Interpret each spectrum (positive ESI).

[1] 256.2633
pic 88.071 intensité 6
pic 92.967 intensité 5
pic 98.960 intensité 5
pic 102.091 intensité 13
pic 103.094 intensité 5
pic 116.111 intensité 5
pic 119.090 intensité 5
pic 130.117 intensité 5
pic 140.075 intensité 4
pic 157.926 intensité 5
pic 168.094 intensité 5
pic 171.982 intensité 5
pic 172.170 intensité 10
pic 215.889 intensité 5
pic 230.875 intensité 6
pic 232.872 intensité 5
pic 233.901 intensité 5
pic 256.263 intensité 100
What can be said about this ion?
Best ion formula, uncertain: C16H34NO+. Retention 8.0 min.

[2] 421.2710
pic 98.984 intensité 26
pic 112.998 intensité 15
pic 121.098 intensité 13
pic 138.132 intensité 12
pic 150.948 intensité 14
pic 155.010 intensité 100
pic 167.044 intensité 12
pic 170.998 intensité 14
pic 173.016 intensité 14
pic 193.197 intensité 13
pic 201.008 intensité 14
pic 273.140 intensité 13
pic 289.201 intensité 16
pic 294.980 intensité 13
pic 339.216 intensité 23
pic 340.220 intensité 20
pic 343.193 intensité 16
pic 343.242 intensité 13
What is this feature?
Best ion formula, uncertain: C21H42O6P+. Much of the strong signal is not assigned to this ion. Retention 8.1 min.

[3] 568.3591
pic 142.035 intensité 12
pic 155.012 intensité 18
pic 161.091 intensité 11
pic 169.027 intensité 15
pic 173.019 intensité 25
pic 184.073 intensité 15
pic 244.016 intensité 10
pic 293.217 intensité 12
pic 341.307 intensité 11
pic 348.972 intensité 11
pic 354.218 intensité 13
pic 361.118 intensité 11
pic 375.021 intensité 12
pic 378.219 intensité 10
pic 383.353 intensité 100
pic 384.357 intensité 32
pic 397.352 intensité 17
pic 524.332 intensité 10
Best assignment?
Tentatively the lipid PS O-21:0 (C27H54NO9P, [M+H]+). Retention 8.1 min.
Fragment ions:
  142.035 = C2H8NO6+
  169.027 = C4H10O5P+
  383.353 = C24H47O3+
  524.332 = C25H51NO8P+

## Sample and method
Source: Homo sapiens
Mass spectrometer: maXis
Study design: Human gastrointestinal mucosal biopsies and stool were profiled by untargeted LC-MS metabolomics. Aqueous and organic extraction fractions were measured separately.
This injection: material: gastrointestinal mucosal biopsy or stool; method: organic extract, maXis
Dataset: Human dataset
